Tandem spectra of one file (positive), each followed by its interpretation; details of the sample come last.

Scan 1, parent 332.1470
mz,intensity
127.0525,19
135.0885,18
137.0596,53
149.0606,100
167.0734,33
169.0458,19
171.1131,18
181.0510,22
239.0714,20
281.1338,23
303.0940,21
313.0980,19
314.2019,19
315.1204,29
Tentative composition C18H22NO5+. This scan alone may not settle the call. Confidence 0.85. Elutes at 2.1 min.
Peak assignments: 315.1204 C18H19O5+ (NH3 lost) | 239.0714 C15H11O3+ (C3H11NO2 lost) | 181.0510 C9H9O4+ | 149.0606 C9H9O2+ | 137.0596 C8H9O2+ | 127.0525 C10H7+

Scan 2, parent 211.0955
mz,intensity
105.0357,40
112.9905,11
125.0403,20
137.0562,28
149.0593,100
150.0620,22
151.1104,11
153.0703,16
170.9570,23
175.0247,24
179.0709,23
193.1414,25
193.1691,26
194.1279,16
[M+H]+ of C11H14O4; best candidate, uncertain: 2-(2-Hydroxyethoxy)ethyl benzoate, O=C(OCCOCCO)c1ccccc1. Much of the strong signal is not assigned to this ion. Elutes at 1.5 min.

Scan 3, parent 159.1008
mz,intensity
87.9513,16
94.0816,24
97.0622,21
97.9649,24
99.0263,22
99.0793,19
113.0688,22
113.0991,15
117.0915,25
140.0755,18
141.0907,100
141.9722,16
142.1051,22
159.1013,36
The ion is C8H15O3+. Elutes at 1.7 min.

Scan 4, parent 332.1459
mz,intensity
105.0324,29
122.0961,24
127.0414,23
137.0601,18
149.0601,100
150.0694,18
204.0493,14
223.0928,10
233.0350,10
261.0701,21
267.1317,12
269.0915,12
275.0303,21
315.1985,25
The ion is C18H22NO5+. This scan alone may not settle the call. Confidence 0.91. Elutes at 0.9 min.
Peak assignments: 149.0601 C9H9O2+ | 137.0601 C8H9O2+ | 105.0324 C7H5O+

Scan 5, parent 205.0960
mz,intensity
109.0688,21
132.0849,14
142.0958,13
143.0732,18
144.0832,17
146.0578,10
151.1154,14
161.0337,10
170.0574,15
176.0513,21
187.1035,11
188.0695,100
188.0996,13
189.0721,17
C11H13N2O2+; most likely C11H12N2O2 as [M+H]+. No structure assigned. Elutes at 1.3 min.

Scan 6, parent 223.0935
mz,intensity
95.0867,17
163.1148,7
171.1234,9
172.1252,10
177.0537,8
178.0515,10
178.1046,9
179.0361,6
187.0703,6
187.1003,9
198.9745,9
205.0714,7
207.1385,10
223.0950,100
Tentative composition C10H16NaO4+. This scan alone may not settle the call. Elutes at 1.9 min.

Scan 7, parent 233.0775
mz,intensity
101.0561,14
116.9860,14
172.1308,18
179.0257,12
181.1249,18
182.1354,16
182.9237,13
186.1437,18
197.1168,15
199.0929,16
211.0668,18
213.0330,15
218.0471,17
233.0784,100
Tentative composition C11H14NaO4+. Another ion of the same compound would help confirm this. Much of the strong signal is not assigned to this ion. Elutes at 2.2 min.

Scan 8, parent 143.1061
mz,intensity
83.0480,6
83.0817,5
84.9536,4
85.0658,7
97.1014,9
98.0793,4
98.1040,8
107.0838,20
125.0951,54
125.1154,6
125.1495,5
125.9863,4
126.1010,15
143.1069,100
C8H15O2+; most likely C8H14O2 as [M+H]+. No structure assigned. This scan alone may not settle the call. Confidence 0.92. Elutes at 1.3 min.
Peak assignments: 143.1069 precursor | 125.0951 C8H13O+ (H2O lost) | 107.0838 C8H11+ (2 H2O lost) | 97.1014 C7H13+ (CH2O2 lost) | 85.0658 C5H9O+ (C3H6O lost) | 83.0480 C5H7O+ (C3H8O lost)
Ranked candidates for C8H14O2 [M+H]+: gamma-Octanolactone, CCCCC1CCC(=O)O1: 0.09 | 3,6-Octanedione, CCC(=O)CCC(=O)CC: 0.04 | 6-methylheptane-2,5-dione, CC(=O)CCC(=O)C(C)C: 0.03 | 3-methylheptane-2,6-dione, CC(=O)CCC(C)C(C)=O: 0.03 | 2,5-Octanedione, CCCC(=O)CCC(C)=O: 0.03 | not listed: 0.78

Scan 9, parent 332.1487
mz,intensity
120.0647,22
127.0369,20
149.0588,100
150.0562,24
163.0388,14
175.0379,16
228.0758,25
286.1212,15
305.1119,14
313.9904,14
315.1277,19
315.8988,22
Tentative composition C18H22NO5+. Confidence 0.73. Elutes at 1.5 min.
Peak assignments: 175.0379 C10H7O3+ | 163.0388 C9H7O3+ | 150.0562 C8H8NO2+ | 149.0588 C9H9O2+ | 120.0647 C4H10NO3+

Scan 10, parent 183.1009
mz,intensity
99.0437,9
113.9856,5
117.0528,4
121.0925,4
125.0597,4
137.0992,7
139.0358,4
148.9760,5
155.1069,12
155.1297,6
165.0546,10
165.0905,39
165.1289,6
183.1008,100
C10H15O3+; most likely C10H14O3 as [M+H]+. No structure assigned. Confidence 0.81. Elutes at 1.9 min.
Peak assignments: 183.1008 precursor | 165.0905 C10H13O2+ (H2O lost) | 155.1069 C9H15O2+ (CO lost) | 125.0597 C7H9O2+ (C3H6O lost) | 117.0528 C5H9O3+ (C5H6 lost) | 99.0437 C5H7O2+ (C5H8O lost)

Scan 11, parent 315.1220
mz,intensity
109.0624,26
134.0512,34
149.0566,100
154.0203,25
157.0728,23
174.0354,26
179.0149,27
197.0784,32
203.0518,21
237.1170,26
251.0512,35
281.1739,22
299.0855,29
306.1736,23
Tentative composition C18H19O5+. This scan alone may not settle the call. Much of the strong signal is not assigned to this ion. Elutes at 0.9 min.

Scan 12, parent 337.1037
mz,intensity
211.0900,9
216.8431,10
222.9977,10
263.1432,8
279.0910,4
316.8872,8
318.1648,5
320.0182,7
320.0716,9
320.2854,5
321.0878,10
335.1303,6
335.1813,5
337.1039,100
The ion is C18H18NaO5+. Another ion of the same compound would help confirm this. Elutes at 0.9 min.

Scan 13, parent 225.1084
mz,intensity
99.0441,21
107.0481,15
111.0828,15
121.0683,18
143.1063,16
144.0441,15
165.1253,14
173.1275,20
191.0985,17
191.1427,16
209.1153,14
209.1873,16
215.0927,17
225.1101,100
Unknown. Elutes at 1.9 min.

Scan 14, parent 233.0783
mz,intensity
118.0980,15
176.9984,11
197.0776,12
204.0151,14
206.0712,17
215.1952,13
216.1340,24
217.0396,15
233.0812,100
Tentative composition C11H14NaO4+. This scan alone may not settle the call. Elutes at 1.4 min.

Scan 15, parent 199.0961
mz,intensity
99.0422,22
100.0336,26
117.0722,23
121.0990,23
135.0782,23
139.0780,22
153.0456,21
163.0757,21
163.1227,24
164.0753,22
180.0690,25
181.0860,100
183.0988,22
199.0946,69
The ion is C10H15O4+. Much of the strong signal is not assigned to this ion. Elutes at 2.2 min.

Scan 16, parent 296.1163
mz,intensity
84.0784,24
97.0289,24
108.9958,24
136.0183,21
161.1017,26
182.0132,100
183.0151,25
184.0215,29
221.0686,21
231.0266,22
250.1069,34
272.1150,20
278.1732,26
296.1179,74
Tentative composition C11H22NO6S+. This scan alone may not settle the call. Elutes at 2.0 min.

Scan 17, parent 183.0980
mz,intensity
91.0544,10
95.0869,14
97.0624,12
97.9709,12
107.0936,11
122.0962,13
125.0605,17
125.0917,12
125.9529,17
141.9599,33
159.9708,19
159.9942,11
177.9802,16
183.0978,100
Reads as inorganic or metal-containing ion. This scan alone may not settle the call. Confidence 0.78. Elutes at 1.3 min.

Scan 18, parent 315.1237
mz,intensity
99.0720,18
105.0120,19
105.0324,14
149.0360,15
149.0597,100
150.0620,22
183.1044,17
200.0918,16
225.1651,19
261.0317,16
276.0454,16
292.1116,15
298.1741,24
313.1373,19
[M+H]+ of C18H18O5; best candidate, uncertain: Diethylene glycol dibenzoate, O=C(OCCOCCOC(=O)c1ccccc1)c1ccccc1. Much of the strong signal is not assigned to this ion. Elutes at 2.1 min.

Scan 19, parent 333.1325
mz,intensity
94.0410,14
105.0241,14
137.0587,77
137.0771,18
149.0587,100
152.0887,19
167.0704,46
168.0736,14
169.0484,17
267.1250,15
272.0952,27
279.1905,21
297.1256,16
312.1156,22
Tentative composition C18H21O6+. Confidence 0.55. Elutes at 2.1 min.
Peak assignments: 267.1250 C14H19O5+ (C4H2O lost) | 169.0484 C8H9O4+ | 167.0704 C9H11O3+ | 149.0587 C9H9O2+ | 137.0587 C8H9O2+

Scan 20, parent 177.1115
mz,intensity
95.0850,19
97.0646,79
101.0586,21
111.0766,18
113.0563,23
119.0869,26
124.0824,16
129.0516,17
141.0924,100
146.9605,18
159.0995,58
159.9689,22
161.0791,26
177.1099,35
C8H17O4+; most likely C8H16O4 as [M+H]+. No structure assigned. Confidence 0.82. Elutes at 1.1 min.
Peak assignments: 161.0791 C7H13O4+ (CH4 lost) | 141.0924 C8H13O2+ (2 H2O lost) | 101.0586 C5H9O2+ (C3H8O2 lost) | 97.0646 C6H9O+ (C2H8O3 lost) | 95.0850 C7H11+ (CH6O4 lost)
Ranked candidates for C8H16O4 [M+H]+: 5-hydroperoxy-6-hydroxyoctan-3-one, CCC(=O)CC(OO)C(O)CC: 0.05 | 2,3,5,6-tetramethyl-1,4-dioxane-2,5-diol, CC1OC(C)(O)C(C)OC1(C)O: 0.04 | 2,6,7-trihydroxyoctan-3-one, CC(O)C(=O)CCC(O)C(C)O: 0.04 | not listed: 0.87

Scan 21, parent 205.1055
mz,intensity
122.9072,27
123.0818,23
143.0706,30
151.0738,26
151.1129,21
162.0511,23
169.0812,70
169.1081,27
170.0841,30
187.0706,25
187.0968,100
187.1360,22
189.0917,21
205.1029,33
The ion is C9H17O5+. This scan alone may not settle the call. Elutes at 2.0 min.

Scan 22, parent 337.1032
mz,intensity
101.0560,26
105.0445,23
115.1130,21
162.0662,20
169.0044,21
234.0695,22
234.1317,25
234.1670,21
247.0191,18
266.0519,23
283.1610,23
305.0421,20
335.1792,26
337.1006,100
Tentative composition C18H18NaO5+. Another ion of the same compound would help confirm this. Much of the strong signal is not assigned to this ion. Elutes at 2.1 min.

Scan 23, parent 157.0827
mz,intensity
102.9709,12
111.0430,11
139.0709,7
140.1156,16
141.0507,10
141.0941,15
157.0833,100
Tentative composition C6H14NaO3+. This scan alone may not settle the call. Elutes at 1.0 min.

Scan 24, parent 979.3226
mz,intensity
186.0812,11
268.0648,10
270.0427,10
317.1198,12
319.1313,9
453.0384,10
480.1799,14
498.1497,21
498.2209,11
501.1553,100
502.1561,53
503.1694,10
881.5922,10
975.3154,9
The ion is C40H60NaO26+. This scan alone may not settle the call. Confidence 0.95. Elutes at 2.3 min.

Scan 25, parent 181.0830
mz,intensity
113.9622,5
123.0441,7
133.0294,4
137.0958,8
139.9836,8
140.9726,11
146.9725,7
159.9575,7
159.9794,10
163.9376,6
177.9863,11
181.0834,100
The ion is C8H14NaO3+. Another ion of the same compound would help confirm this. Elutes at 1.6 min.

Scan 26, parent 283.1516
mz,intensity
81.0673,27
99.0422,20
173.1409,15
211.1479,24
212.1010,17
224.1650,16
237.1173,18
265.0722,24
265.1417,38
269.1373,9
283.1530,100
Tentative composition C15H23O5+. This scan alone may not settle the call. Elutes at 2.1 min.

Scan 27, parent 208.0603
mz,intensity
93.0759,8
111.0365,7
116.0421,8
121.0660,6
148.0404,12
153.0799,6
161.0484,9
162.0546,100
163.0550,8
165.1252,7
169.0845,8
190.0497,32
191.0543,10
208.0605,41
The ion is C10H10NO4+. This scan alone may not settle the call. Confidence 0.92. Elutes at 2.0 min.
Peak assignments: 208.0605 precursor | 190.0497 C10H8NO3+ (H2O lost) | 162.0546 C9H8NO2+ (CH2O2 lost) | 148.0404 C8H6NO2+ (C2H4O2 lost) | 121.0660 C8H9O+ (C2HNO3 lost)

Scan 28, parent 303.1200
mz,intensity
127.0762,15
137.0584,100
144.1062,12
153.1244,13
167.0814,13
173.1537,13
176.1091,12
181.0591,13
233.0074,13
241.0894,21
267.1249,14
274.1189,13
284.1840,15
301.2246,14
Tentative composition C17H19O5+. This scan alone may not settle the call. Much of the strong signal is not assigned to this ion. Elutes at 2.1 min.

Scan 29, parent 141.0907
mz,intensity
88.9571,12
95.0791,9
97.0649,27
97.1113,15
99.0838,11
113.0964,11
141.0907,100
Tentative composition C8H13O2+. Elutes at 1.6 min.

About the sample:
Acquired on: maXis
Study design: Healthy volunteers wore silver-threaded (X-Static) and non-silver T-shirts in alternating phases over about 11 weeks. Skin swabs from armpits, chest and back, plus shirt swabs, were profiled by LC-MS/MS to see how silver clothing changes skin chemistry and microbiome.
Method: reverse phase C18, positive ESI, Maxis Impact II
Run type: blank
Title: Lululemon clothes study
